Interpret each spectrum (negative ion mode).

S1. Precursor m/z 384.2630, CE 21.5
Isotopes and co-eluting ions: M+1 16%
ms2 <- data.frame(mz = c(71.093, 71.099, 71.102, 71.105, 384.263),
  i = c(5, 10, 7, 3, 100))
Ion formula probably C25H35O3-. The selected precursor is its M+1 isotope peak. Elutes at 794 s.

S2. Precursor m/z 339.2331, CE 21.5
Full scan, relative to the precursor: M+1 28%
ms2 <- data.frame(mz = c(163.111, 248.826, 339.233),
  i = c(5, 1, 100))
Likely 2,2`-Methylenebis(6-tert-butyl-p-cresol), Cc1cc(Cc2cc(C)cc(C(C)(C)C)c2O)c(O)c(C(C)(C)C)c1 (C23H32O2, [M-H]-). Elutes at 794 s.

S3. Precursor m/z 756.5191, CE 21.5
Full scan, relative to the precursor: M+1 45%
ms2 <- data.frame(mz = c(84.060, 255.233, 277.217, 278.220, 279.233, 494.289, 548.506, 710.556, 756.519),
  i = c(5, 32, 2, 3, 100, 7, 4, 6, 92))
Ion C41H75NO9P-, likely [M-H]- of C41H76NO9P; structure open. Estimated probability 0.83. Elutes at 799 s.
Possible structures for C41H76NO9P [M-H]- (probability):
- CCCCCC=CCC=CCCCCCCCC(=O)OC(COC(=O)CCCCCCCCCCCCCCC)COP(=O)(O)OCCNC(C)=O (in silico): 5%
- CCCCCCC=CC=CCCCCCCCC(=O)OCC(COP(=O)(O)OCCNC(=O)CCCCCCCCCCCCCCC)OC(C)=O: 4%
- CCCCCC=CCC=CCCCCCCCC(=O)OCC(COP(=O)(O)OCCNC(C)=O)OC(=O)CCCCCCCCCCCCCCC (in silico): 3%
- CCCCCC=CCC=CCCCCCCCC(=O)OC(COC(C)=O)COP(=O)(O)OCCNC(=O)CCCCCCCCCCCCCCC: 3%
- other: 85%
Peak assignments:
- 255.233 = C16H31O2-
- 279.233 = C18H31O2-
- 494.289 = C23H45NO8P-
- 756.519 = C41H75NO9P- precursor

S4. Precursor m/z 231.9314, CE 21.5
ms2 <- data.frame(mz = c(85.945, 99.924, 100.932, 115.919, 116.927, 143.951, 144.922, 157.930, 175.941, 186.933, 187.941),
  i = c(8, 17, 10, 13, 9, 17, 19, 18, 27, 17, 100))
Reads as inorganic or metal-containing ion. Estimated probability 0.80. Elutes at 799 s.

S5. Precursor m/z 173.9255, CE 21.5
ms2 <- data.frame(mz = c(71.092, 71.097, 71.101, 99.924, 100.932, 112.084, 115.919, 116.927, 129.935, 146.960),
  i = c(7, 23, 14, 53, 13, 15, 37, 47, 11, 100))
Reads as inorganic or metal-containing ion. Estimated probability 0.80. Elutes at 800 s.

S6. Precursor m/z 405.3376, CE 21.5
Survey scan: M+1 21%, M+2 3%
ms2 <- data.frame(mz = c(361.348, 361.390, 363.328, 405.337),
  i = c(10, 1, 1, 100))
Ion C26H45O3-, likely [M-H]- of C26H46O3; structure open. Estimated probability 0.78. Elutes at 801 s.
Peak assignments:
- 361.348 = C25H45O- loss of CO2
- 405.337 = C26H45O3- precursor

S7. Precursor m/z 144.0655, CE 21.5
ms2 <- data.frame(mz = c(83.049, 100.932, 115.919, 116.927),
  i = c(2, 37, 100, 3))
Reads as inorganic or metal-containing ion. Estimated probability 0.80. Elutes at 803 s.

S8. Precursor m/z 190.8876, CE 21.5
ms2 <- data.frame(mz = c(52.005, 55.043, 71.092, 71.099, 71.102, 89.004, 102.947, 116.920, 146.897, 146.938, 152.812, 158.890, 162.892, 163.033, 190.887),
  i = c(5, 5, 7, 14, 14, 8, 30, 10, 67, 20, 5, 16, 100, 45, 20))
Reads as inorganic or metal-containing ion. Estimated probability 0.80. The spectrum may be mixed. Elutes at 807 s.

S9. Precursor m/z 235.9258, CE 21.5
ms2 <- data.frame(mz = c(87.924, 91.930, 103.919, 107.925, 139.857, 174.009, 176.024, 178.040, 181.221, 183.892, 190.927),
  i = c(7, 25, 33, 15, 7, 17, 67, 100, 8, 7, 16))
Reads as inorganic or metal-containing ion. A better scan would help confirm this. Estimated probability 0.78. The spectrum may be mixed. Elutes at 808 s.

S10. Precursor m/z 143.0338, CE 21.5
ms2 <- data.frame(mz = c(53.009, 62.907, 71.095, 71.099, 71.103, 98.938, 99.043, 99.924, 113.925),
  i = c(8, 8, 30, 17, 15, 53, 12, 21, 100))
Reads as inorganic or metal-containing ion. Estimated probability 0.80. The spectrum may be mixed. Elutes at 808 s.

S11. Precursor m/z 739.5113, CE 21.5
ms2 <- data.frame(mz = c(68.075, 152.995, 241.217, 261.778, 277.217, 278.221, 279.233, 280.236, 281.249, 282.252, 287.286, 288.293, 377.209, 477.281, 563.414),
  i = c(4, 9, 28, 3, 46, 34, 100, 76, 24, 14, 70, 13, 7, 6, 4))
[M-H]- of PE 36:4, C41H74NO8P. The selected precursor is its M+1 isotope peak. Estimated probability 0.92. Elutes at 809 s.

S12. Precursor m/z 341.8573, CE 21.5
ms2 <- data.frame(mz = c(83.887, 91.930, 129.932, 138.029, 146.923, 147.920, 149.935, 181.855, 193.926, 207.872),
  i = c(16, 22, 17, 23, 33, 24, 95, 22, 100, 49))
Reads as inorganic or metal-containing ion. Estimated probability 0.80. Elutes at 811 s.

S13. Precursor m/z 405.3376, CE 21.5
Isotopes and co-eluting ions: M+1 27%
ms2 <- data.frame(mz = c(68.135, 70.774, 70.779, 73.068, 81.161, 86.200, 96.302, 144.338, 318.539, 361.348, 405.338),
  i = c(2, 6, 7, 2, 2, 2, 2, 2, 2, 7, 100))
Ion formula probably C26H45O3-. A better scan would help confirm this. Elutes at 813 s.

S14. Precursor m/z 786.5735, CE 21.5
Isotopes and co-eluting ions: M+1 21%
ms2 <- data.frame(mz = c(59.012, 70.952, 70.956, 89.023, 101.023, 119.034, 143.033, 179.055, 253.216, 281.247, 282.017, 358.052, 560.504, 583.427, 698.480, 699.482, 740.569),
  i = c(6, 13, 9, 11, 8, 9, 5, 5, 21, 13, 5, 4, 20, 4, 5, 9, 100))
The ion is C43H80NO11-. A better scan would help confirm this. Estimated probability 0.93. Elutes at 813 s.
Peak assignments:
- 179.055 = C6H11O6-
- 560.504 = C36H66NO3-
- 740.569 = C42H78NO9- loss of CH2O2

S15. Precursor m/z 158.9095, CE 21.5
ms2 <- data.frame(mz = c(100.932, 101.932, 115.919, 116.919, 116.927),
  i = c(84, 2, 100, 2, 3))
Reads as inorganic or metal-containing ion. Estimated probability 0.80. The spectrum may be mixed. Elutes at 813 s.

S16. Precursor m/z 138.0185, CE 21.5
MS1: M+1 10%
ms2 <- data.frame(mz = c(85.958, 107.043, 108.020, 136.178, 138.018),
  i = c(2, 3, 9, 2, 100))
Reads as inorganic or metal-containing ion. A better scan would help confirm this. Estimated probability 0.78. Elutes at 814 s.

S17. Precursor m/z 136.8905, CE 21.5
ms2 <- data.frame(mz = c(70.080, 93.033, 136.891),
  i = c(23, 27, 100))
Reads as inorganic or metal-containing ion. A better scan would help confirm this. Estimated probability 0.78. Elutes at 814 s.

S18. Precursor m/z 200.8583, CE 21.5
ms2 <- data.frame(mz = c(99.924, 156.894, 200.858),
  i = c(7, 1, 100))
Reads as inorganic or metal-containing ion. A better scan would help confirm this. Estimated probability 0.78. Elutes at 815 s.

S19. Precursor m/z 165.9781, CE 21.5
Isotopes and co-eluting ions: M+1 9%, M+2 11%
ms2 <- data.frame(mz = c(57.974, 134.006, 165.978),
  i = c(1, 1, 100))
Reads as inorganic or metal-containing ion. A better scan would help confirm this. Estimated probability 0.78. Elutes at 815 s.

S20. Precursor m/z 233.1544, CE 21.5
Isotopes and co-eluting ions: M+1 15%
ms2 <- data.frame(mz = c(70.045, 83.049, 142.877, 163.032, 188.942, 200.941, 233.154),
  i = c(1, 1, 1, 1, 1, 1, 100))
Ion formula probably C15H21O2-. A better scan would help confirm this. Elutes at 815 s.

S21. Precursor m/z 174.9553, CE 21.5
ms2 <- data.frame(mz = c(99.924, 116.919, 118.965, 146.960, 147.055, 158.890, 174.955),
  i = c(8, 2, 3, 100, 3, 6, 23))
Reads as inorganic or metal-containing ion. Estimated probability 0.80. Elutes at 815 s.

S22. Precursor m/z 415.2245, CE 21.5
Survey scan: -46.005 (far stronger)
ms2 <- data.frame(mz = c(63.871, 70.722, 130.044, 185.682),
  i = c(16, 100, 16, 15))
Ion formula probably C23H31N2O5-. A better scan would help confirm this. Much of the strong signal is not assigned to this ion. Elutes at 816 s.

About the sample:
Sample origin: Solanum lycopersicum
Mass spectrometer: Thermo Q Exactive Plus Orbitrap
Sample metadata: strain: Moneymaker; material: roots; method: C30 reversed phase, negative mode; treatment: hypoxia (48 h waterlogging); extract: isopropanol/chloroform/methanol lipid extraction; chromatography: Reversed phase; Thermo Accucore C30 (150 x 2.1mm,2.6um)
Data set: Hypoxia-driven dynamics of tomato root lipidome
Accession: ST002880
